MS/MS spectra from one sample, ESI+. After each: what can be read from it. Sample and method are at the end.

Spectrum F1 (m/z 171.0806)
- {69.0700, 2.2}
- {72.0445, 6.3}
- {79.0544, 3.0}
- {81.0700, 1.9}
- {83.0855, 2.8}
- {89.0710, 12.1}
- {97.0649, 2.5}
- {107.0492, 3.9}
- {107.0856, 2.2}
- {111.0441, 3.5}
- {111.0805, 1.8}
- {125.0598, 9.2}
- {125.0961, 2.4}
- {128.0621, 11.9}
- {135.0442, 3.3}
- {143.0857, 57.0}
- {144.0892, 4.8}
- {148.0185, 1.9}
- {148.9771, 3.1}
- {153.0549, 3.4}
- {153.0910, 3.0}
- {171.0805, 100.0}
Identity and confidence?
Ion C12H11O+, likely [M+H]+ of C12H10O; structure open. Observed at 2.3 min.
Peaks:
- m/z 171.0805 precursor
- m/z 143.0857 C11H11+
- m/z 128.0621 C10H8+•
- m/z 107.0492 C7H7O+
- m/z 79.0544 C6H7+

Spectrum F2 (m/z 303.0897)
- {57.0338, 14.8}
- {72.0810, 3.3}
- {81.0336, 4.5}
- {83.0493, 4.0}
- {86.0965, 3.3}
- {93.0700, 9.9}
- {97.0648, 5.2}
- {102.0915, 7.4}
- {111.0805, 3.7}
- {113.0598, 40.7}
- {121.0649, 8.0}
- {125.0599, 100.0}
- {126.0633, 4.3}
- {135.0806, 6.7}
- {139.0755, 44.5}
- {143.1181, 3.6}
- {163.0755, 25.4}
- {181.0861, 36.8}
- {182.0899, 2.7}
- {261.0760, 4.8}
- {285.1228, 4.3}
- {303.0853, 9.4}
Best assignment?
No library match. Candidate ion formulas, none certain: C16H16ClN2O2+, score 0.47. Low-mass fragments fit 135.0806 C9H11O+, 125.0599 C7H9O2+, 121.0649 C8H9O+, 113.0598 C6H9O2+, 102.0915 C5H12NO+, 97.0648 C6H9O+, 93.0700 C7H9+, 57.0338 C3H5O+. Observed at 2.3 min.

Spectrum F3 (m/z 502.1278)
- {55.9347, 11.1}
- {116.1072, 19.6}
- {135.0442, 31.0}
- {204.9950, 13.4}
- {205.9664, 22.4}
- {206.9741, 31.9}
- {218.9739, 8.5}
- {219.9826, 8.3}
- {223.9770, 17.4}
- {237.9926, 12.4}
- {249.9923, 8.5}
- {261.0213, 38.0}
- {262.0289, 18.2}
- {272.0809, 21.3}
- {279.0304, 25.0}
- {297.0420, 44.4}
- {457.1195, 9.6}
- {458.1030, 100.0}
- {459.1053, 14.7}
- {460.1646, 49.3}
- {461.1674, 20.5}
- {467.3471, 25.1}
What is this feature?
Likely iron adduct ion: FeC16H34N2O10S+. Observed at 2.3 min.

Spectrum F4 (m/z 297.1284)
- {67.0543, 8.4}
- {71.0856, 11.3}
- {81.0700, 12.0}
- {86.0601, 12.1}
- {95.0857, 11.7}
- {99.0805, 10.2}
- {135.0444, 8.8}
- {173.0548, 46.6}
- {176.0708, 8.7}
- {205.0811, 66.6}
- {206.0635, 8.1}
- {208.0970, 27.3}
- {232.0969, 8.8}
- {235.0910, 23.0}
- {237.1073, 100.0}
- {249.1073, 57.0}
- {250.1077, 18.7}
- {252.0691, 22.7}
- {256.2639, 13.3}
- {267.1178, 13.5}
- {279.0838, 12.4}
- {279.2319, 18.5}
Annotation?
Tentative composition C9H18N6NaO4+. This scan alone may not settle the call. Observed at 2.3 min.
Structure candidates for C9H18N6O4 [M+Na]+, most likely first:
- COCN(CO)c1nc(N)nc(N(CO)COC)n1 (in silico), p=0.08
- COCN(COC)c1nc(N)nc(N(CO)CO)n1, p=0.05
- COCNc1nc(NCOC)nc(N(CO)CO)n1, p=0.04
- something else, p=0.83
Peaks:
- m/z 267.1178 C8H16N6NaO3+
- m/z 249.1073 C8H14N6NaO2+
- m/z 237.1073 C7H14N6NaO2+
- m/z 235.0910 C7H12N6NaO2+
- m/z 205.0811 C6H10N6NaO+
- m/z 86.0601 C4H8NO+
- m/z 71.0856 C5H11+
- m/z 67.0543 C5H7+

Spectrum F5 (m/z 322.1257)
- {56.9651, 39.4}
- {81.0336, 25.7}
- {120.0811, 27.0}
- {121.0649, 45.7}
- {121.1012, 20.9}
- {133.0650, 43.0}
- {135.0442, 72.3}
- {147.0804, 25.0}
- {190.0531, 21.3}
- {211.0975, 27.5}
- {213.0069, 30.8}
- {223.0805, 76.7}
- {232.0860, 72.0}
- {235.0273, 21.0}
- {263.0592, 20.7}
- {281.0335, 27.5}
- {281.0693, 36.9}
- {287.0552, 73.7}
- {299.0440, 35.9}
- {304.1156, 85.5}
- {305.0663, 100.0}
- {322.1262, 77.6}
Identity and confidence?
Tentative composition C14H21NNaO6+. This scan alone may not settle the call. Observed at 2.3 min.

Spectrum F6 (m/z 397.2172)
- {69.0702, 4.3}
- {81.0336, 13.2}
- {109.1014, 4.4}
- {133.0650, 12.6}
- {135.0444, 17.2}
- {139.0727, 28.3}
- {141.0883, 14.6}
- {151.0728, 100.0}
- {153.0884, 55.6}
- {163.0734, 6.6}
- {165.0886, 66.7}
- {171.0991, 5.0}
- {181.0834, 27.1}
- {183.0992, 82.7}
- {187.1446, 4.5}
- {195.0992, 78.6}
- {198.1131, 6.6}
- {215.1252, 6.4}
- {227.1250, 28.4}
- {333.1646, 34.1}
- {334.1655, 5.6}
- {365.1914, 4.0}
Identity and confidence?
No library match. Formula: undetermined. Low-mass fragments fit 81.0336 C5H5O+. Observed at 2.4 min.

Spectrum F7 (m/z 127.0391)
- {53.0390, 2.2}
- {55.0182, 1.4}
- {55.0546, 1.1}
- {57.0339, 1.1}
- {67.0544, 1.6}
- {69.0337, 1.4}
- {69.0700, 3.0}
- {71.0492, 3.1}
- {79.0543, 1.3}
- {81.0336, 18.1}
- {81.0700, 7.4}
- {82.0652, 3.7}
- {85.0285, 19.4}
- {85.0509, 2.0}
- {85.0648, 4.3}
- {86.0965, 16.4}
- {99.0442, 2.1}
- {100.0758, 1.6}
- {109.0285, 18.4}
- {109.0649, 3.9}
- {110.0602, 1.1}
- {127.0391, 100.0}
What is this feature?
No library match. Formula: undetermined. Mass differences fit H2O to 109.0285, C2H2O to 85.0285, CH2O2 to 81.0336, C2H2O3 to 53.0390. Low-mass fragments fit 109.0285 C6H5O2+, 99.0442 C5H7O2+, 85.0285 C4H5O2+, 81.0336 C5H5O+, 79.0543 C6H7+, 71.0492 C4H7O+, 69.0337 C4H5O+, 67.0544 C5H7+, 57.0339 C3H5O+, 55.0546 C4H7+, 55.0182 C3H3O+, 53.0390 C4H5+. Observed at 2.4 min.

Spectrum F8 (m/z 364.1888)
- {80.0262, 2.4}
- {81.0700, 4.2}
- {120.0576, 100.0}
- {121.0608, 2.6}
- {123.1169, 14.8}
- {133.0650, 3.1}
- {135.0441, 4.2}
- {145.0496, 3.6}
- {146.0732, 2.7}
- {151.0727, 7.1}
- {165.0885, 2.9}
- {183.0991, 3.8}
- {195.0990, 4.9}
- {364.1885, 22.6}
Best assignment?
Ion C17H31ClNO5+, likely [M+H]+ of C17H30ClNO5; structure open. Observed at 2.4 min.
Structure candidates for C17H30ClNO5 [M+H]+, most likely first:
- CC1(C)CC(OC(=O)CCC(=O)OCCO)CC(C)(C)N1CCCl (in silico), p=0.18
- something else, p=0.82
Peaks:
- m/z 364.1885 precursor
- m/z 135.0441 C8H7O2+
- m/z 123.1169 C9H15+
- m/z 120.0576 C5H11ClN+
- m/z 81.0700 C6H9+

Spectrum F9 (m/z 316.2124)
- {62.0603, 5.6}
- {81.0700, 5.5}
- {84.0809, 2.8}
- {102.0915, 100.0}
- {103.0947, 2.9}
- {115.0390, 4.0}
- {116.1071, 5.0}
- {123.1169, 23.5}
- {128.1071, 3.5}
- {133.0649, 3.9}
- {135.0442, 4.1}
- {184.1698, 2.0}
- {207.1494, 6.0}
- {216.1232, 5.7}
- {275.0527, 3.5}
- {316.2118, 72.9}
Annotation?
Ion C16H30NO5+, likely [M+H]+ of C16H29NO5; structure open. Likely class: Fatty Acyls. Observed at 2.4 min.
Structure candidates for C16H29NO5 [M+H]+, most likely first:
- COC(=O)CCC(=O)OCCN1C(C)(C)CC(O)CC1(C)C, p=0.11
- CC1(C)CC(OC(=O)CCCC(=O)O)CC(C)(C)N1CCO (in silico), p=0.03
- COC(=O)CCC(=O)OC1CC(C)(C)N(CCO)C(C)(C)C1 (in silico), p=0.03
- something else, p=0.83
Peaks:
- m/z 316.2118 precursor
- m/z 216.1232 C10H18NO4+
- m/z 135.0442 C8H7O2+
- m/z 123.1169 C9H15+
- m/z 116.1071 C6H14NO+
- m/z 115.0390 C5H7O3+
- m/z 102.0915 C5H12NO+
- m/z 81.0700 C6H9+
- m/z 62.0603 C2H8NO+

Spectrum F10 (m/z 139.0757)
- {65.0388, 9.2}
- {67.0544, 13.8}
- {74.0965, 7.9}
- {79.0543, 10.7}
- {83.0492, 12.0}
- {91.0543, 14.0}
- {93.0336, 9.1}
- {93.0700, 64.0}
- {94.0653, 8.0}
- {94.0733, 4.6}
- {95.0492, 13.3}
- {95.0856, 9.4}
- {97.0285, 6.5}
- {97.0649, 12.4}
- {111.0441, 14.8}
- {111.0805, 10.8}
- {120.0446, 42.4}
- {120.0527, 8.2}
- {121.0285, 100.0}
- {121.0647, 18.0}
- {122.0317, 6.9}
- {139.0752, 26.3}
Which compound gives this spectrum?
Composition C8H11O2+; not identified further. Observed at 2.4 min.
Peaks:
- m/z 139.0752 precursor
- m/z 121.0647 C8H9O+
- m/z 111.0805 C7H11O+
- m/z 111.0441 C6H7O2+
- m/z 97.0649 C6H9O+
- m/z 97.0285 C5H5O2+
- m/z 95.0856 C7H11+
- m/z 95.0492 C6H7O+
- m/z 93.0700 C7H9+
- m/z 93.0336 C6H5O+
- m/z 91.0543 C7H7+
- m/z 83.0492 C5H7O+
- m/z 79.0543 C6H7+
- m/z 67.0544 C5H7+
- m/z 65.0388 C5H5+

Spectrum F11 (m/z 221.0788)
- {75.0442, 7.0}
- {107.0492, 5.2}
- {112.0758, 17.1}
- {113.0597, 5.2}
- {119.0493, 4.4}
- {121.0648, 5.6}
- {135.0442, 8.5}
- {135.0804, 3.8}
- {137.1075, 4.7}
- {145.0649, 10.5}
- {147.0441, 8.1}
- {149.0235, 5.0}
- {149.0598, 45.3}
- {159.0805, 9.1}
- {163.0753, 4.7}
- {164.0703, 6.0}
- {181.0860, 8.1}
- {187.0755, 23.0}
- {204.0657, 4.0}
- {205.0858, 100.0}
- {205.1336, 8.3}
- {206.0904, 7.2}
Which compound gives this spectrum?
Tentative composition C10H14NaO4+. This scan alone may not settle the call. Some main peaks are unassigned, so the spectrum may be mixed. Observed at 2.4 min.

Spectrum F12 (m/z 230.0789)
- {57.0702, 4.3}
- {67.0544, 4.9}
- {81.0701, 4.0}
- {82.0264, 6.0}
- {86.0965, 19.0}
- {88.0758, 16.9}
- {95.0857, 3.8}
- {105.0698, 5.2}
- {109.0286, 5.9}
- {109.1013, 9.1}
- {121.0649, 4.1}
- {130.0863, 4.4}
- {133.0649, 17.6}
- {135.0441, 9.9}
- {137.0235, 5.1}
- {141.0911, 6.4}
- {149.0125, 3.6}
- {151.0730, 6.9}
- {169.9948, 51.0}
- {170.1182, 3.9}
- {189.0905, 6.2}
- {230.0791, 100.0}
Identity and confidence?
Tentative composition C11H13NNaO3+. Observed at 2.4 min.

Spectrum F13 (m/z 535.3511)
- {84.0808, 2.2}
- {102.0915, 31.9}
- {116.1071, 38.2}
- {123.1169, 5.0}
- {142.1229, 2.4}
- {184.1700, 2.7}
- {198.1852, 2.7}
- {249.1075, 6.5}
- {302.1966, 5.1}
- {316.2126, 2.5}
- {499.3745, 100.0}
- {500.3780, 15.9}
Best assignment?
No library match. Formula: undetermined. Mass differences fit HCl to 499.3745. Low-mass fragments fit 116.1071 C6H14NO+, 102.0915 C5H12NO+. Observed at 2.4 min.

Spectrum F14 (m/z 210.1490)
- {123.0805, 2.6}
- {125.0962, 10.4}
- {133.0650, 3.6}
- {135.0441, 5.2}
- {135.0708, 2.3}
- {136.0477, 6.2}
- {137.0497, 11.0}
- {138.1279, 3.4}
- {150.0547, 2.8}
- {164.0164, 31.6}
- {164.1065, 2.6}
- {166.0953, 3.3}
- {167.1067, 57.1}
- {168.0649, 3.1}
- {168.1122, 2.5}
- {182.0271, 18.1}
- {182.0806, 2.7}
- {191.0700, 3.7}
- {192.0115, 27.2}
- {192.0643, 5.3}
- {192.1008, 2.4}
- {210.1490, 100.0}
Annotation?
Tentative composition C12H20NO2+. Observed at 2.5 min.

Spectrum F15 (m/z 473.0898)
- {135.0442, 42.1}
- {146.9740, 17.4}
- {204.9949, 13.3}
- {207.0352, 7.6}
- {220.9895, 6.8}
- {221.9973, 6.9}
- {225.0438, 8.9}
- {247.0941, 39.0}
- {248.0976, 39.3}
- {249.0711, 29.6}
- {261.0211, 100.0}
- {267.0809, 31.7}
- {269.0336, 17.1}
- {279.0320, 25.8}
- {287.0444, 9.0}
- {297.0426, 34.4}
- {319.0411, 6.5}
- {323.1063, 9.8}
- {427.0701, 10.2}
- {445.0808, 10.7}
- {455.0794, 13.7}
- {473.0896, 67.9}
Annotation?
Likely calcium adduct ion: CaC17H25N2O9S+. Observed at 2.5 min.

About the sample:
Instrument: Q Exactive
Run type: pooled QC
Method: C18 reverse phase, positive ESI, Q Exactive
Title: Chemical and Genetic Fungal Diversity
